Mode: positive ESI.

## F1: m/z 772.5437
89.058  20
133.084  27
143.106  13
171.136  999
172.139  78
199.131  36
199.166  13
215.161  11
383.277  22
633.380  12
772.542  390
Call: [M+NH4]+ of C38H74O14, probably CCCCCCCC(=O)OCCOCCOCCOCCOCCOCCOCCOCCOCCOCCOCCOC(=O)CCCCCCC. Likely class: Glycerolipids. Estimated probability 0.72. tR 420 s.
Structure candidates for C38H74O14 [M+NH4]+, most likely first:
- 0.72 CCCCCCCC(=O)OCCOCCOCCOCCOCCOCCOCCOCCOCCOCCOCCOC(=O)CCCCCCC
- 0.06 CCCCCCCC(=O)OCCOCCOCCOCCOCCOCCOCCOCCOCCOCCOCCOC(=O)C(CC)CCCC
- 0.04 CCCCC(CC)C(=O)OCCOCCOCCOCCOCCOCCOCCOCCOCCOCCOCCOC(=O)C(CC)CCCC
- 0.18 something else
Peaks:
- 772.542 C38H78NO14+ (precursor)
- 171.136 C10H19O2+

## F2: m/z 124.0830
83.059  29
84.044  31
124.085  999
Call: The ion is C4H11N3Na+. This scan alone may not settle the call. tR 424 s.

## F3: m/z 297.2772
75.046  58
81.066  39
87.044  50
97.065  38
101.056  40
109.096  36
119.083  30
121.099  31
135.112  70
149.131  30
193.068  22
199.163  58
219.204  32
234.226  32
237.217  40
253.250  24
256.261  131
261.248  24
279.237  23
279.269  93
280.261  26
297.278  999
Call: The ion is C19H37O2+. This scan alone may not settle the call. tR 425 s.

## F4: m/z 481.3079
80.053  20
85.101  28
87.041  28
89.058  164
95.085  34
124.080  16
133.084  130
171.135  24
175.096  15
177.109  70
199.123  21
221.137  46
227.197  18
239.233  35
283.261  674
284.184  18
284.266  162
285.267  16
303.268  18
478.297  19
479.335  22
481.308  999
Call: Ion formula probably C25H46NaO7+. This spectrum alone may not be enough to confirm it. Estimated probability 0.55. tR 441 s.
Peaks:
- 481.308 C25H46NaO7+ (precursor)
- 283.261 C18H35O2+
- 239.233 C16H31O+
- 95.085 C7H11+
- 85.101 C6H13+

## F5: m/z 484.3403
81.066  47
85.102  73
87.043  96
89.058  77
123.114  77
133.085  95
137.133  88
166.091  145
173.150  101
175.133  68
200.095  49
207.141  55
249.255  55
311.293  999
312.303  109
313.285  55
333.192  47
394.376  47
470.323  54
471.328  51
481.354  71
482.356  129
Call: Ion formula probably C27H50NO4S+. This scan alone may not settle the call. Estimated probability 0.77. tR 471 s.
Structure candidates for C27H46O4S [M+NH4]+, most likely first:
- 0.15 cholesterol sulfate, CC(C)CCCC(C)C1CCC2C3CC=C4CC(OS(=O)(=O)O)CCC4(C)C3CCC12C
- 0.85 something else
Peaks:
- 470.323 C26H48NO4S+ (CH2 lost)
- 313.285 C23H37+
- 311.293 C20H39O2+
- 249.255 C18H33+
- 207.141 C10H23O2S+
- 175.133 C9H19O3+
- 173.150 C10H21O2+
- 137.133 C10H17+
- 123.114 C9H15+
- 87.043 C4H7O2+
- 85.102 C6H13+

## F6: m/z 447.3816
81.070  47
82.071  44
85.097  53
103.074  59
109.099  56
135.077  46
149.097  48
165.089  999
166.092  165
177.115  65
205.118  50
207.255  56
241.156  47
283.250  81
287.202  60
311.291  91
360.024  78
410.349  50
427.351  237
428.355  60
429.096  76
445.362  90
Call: Likely formula C29H50O3 ([M+H]+, ion C29H51O3+). Estimated probability 0.77. tR 485 s.
Structure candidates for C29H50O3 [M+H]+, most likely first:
- 0.22 Cc1c(C)c2c(c(C)c1O)CCC(C)(CCCC(C)CC(O)CC(C)CCCC(C)C)O2
- 0.11 13-hydroxy-alpha-tocopherol, Cc1c(C)c2c(c(C)c1O)CCC(C)(CCCC(C)CCCC(C)CCCC(C)CO)O2
- 0.05 Cc1c(C)c2c(c(C)c1O)CCC(C)(CCCCCCCCCCCCCCCCO)O2
- 0.04 Cc1c(C)c2c(c(C)c1O)CCC(C)(CCCC(C)CCCC(C)CCC(O)C(C)C)O2
- 0.58 something else
Peaks:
- 311.291 C20H39O2+
- 241.156 C17H21O+
- 205.118 C13H17O2+
- 165.089 C10H13O2+
- 109.099 C8H13+
- 103.074 C5H11O2+
- 81.070 C6H9+

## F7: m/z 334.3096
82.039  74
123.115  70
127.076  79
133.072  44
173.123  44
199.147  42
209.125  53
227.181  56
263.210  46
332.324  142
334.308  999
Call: Ion formula probably C22H40NO+. This scan alone may not settle the call. tR 496 s.

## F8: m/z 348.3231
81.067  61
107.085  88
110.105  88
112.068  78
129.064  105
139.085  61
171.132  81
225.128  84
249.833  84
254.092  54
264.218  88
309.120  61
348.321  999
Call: Ion formula probably C23H42NO+. This scan alone may not settle the call. tR 496 s.

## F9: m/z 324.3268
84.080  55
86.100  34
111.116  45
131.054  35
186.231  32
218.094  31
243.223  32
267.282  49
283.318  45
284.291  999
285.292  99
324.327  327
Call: Ion formula probably C21H42NO+. Estimated probability 0.83. tR 503 s.
Peaks:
- 284.291 C18H38NO+ (C3H4 lost)
- 111.116 C8H15+
- 84.080 C5H10N+

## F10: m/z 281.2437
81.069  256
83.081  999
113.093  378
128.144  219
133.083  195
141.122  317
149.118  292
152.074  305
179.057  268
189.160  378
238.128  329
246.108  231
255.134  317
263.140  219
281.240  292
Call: Ion formula probably C18H33O2+. This scan alone may not settle the call. Much of the strong signal is not assigned to this ion. tR 504 s.

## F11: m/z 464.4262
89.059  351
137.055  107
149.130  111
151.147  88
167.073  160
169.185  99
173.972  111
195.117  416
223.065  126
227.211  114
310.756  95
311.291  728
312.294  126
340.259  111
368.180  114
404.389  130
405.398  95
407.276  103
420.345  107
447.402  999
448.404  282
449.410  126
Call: Ion formula probably C26H58NO5+. Another ion of the same compound would help confirm this. tR 510 s.

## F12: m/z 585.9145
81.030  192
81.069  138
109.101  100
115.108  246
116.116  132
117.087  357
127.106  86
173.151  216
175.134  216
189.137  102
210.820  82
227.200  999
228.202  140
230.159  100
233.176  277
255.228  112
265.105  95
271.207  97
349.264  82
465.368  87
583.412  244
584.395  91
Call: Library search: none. No formula scored well. Low-mass fragments fit 116.116 C5H14N3+, 109.101 C8H13+. tR 513 s.

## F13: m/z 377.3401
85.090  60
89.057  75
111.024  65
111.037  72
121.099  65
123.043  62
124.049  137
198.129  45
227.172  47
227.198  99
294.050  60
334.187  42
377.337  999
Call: Ion formula probably C25H45O2+. This scan alone may not settle the call. tR 521 s.

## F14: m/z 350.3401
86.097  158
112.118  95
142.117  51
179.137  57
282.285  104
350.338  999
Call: Ion formula probably C23H44NO+. This scan alone may not settle the call. tR 525 s.

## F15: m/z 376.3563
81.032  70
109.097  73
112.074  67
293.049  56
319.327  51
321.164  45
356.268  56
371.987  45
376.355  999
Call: Ion formula probably C25H46NO+. This scan alone may not settle the call. tR 544 s.

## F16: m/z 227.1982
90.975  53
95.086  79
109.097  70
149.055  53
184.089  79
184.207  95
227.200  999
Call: Ion formula probably C14H27O2+. This scan alone may not settle the call. tR 546 s.

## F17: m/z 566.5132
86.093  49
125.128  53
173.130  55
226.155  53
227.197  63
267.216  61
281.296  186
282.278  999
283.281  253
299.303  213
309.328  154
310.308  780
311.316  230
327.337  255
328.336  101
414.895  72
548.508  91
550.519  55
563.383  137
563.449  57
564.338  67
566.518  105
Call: Ion formula probably C35H68NO4+. This scan alone may not settle the call. Estimated probability 0.83. tR 557 s.
Peaks:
- 310.308 C20H40NO+
- 282.278 C18H36NO+
- 227.197 C14H27O2+
- 226.155 C16H20N+
- 173.130 C13H17+

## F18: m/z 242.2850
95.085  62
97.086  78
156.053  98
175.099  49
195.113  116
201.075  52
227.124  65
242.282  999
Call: Ion formula probably C16H36N+. This scan alone may not settle the call. tR 559 s.

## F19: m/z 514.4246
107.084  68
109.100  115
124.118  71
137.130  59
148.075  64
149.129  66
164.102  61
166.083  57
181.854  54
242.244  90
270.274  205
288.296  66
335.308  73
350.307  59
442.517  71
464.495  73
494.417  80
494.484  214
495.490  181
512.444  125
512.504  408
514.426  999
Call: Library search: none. No formula scored well. Mass differences fit HF to 494.417. Low-mass fragments fit 109.100 C8H13+. tR 561 s.

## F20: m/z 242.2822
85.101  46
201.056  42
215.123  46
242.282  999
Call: The ion is C16H36N+. tR 586 s.

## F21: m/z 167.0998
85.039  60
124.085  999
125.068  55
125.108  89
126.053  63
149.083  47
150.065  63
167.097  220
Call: Likely formula C8H11N3O ([M+H]+, ion C8H12N3O+). The selected precursor is its M+1 isotope peak. Estimated probability 0.74. tR 618 s.

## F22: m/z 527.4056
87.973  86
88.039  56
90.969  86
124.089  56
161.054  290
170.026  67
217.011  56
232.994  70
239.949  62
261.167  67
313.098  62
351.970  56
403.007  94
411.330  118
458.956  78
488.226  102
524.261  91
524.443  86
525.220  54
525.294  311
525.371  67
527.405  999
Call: Ion formula probably C34H55O4+. Another ion of the same compound would help confirm this. tR 624 s.

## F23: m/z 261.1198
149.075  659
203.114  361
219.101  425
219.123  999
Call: Likely formula C14H16N2O3 ([M+H]+, ion C14H17N2O3+). This scan alone may not settle the call. Estimated probability 0.78. tR 628 s.
Peaks:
- 219.101 C13H15O3+ (CH2N2 lost)
- 203.114 C12H15N2O+ (C2H2O2 lost)

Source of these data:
Species: Homo sapiens
Instrument: maXis impact HD
Extract: 90% ethanol-water
Material: stool (fecal swab)
Method: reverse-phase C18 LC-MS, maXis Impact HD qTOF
Dataset: American Gut Phase 1 - Metabolomics
Keywords: human, stool, fecal, metabolome
